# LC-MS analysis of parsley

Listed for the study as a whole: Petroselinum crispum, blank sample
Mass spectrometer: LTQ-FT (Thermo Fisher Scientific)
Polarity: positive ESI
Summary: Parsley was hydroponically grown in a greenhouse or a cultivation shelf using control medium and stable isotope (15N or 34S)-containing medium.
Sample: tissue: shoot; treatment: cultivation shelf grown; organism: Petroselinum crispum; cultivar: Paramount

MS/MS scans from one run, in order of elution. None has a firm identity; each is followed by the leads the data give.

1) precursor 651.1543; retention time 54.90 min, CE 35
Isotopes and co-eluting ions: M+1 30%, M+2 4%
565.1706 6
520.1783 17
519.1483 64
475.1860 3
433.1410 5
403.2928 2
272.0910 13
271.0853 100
Composition C29H31O17+; not identified further. This scan alone may not settle the call. Some main peaks are unassigned, so the spectrum may be mixed.

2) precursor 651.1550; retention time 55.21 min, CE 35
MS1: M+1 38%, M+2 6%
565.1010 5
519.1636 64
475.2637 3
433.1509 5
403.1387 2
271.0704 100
Formula candidates: C21H37N2O17P2+ (score 0.09, explains 86%).

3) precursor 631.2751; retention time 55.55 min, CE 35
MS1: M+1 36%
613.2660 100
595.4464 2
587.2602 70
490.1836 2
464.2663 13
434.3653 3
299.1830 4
Precursor loses H2O to 613.2660. Formula candidates: C32H38F3N4O6+ (score 0.78, explains 84%); C34H39N4O8+ (score 0.14, explains 81%). The first would be C32H37F3N4O6 as [M+H]+.

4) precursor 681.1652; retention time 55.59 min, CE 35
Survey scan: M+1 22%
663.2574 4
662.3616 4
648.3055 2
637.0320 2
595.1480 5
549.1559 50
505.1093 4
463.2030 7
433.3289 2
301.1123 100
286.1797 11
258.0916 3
Formula candidates: C24H34N4O17P+ (score 0.15, explains 76%).

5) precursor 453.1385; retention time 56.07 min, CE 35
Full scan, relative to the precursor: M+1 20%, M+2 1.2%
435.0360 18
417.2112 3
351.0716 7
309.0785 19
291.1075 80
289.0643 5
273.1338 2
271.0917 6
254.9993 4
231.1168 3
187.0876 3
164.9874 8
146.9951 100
Formula candidates: C23H22FN4O3S+ (score 0.37, explains 85%).

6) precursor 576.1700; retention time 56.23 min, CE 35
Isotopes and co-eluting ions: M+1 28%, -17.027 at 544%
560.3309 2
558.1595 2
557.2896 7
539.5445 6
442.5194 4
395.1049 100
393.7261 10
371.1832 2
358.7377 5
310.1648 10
Formula candidates: C27H30NO13+ (score 0.63, explains 47%); C25H31NNaO13+ (score 0.30, explains 52%).

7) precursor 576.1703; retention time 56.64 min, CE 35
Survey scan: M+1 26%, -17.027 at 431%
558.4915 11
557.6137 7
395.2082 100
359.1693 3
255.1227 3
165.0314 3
Formula candidates: C27H30NO13+ (score 0.53, explains 54%); C25H31NNaO13+ (score 0.18, explains 61%). The first would be C27H26O13 as [M+NH4]+.

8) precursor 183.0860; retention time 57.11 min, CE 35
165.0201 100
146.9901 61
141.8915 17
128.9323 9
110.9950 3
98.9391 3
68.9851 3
Reads as inorganic or metal-containing ion. This scan alone may not settle the call.

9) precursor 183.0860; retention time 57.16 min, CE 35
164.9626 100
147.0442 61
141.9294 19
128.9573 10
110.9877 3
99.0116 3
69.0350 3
Reads as inorganic or metal-containing ion. This scan alone may not settle the call. The spectrum may be mixed.

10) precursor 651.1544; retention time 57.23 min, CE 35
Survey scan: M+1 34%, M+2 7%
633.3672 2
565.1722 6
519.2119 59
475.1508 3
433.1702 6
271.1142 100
Composition C29H31O17+; not identified further. This scan alone may not settle the call.

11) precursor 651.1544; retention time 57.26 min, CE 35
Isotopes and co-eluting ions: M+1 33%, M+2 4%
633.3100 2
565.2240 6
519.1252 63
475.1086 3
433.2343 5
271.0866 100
Composition C29H31O17+; not identified further. This scan alone may not settle the call. Some main peaks are unassigned, so the spectrum may be mixed.

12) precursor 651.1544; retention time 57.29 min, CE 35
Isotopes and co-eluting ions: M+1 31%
565.0902 6
519.1544 60
475.0975 3
433.0989 5 C17H21O13+
403.1960 2
271.0751 100 C19H11O2+
Composition C29H31O17+; not identified further. This scan alone may not settle the call.

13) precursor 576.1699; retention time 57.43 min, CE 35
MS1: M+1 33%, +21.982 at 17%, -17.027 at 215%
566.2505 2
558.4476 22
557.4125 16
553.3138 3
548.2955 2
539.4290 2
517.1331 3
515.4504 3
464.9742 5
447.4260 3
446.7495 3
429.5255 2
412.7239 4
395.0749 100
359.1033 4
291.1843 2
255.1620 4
Formula candidates: C27H30NO13+ (score 0.09, explains 29%).

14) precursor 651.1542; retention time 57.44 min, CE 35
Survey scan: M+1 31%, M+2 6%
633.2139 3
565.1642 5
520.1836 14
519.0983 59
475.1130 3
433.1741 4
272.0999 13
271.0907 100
Composition C29H31O17+; not identified further. This scan alone may not settle the call. Some main peaks are unassigned, so the spectrum may be mixed.

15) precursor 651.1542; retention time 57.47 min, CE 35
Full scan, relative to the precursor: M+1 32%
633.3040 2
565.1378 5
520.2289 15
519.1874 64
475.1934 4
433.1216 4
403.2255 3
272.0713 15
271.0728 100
Composition C29H31O17+; not identified further. This scan alone may not settle the call.

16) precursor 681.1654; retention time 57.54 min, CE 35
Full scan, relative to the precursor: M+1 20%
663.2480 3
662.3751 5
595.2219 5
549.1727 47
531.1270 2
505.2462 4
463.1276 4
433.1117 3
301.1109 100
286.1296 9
Formula candidates: C22H39N2O18P2+ (score 0.17, explains 81%).

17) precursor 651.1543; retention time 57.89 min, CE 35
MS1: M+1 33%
565.1086 6
520.1413 14
519.1334 65 C21H27O15+ loss of C8H4O2
475.1901 4
433.1041 4
403.2546 2
272.0580 15
271.0608 100 C15H11O5+
Tentative composition C29H31O17+. The call may need more than this one scan.

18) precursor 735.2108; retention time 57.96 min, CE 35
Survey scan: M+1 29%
717.1438 2
650.1830 4
649.2581 7
520.2674 23
519.1458 52 C23H28NaO12+
487.2556 5
475.0857 3
433.1019 4
272.1105 25
271.1307 100 C15H20NaO3+
Tentative composition C32H40NaO18+.

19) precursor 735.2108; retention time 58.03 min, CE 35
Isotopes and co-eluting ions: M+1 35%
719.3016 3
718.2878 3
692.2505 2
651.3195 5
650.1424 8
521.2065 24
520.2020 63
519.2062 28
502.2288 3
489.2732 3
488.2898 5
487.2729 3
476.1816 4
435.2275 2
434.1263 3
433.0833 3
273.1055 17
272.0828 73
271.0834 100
Formula candidates: C30H43N2O15S2+ (score 0.10, explains 87%).

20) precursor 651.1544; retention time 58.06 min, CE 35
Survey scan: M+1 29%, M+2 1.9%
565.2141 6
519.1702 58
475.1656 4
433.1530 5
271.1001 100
Formula candidates: C23H32N4O16P+ (score 0.19, explains 84%).

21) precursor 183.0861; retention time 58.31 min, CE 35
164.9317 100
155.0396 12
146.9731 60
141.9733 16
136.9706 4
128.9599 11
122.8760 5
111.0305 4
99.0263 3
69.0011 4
Tentative composition C6H15O6+. Some main peaks are unassigned, so the spectrum may be mixed. The spectrum may be mixed.

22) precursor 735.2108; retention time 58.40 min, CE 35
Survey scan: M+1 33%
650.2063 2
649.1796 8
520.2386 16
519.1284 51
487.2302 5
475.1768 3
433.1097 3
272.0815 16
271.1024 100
Formula candidates: C30H43N2O15S2+ (score 0.11, explains 94%).
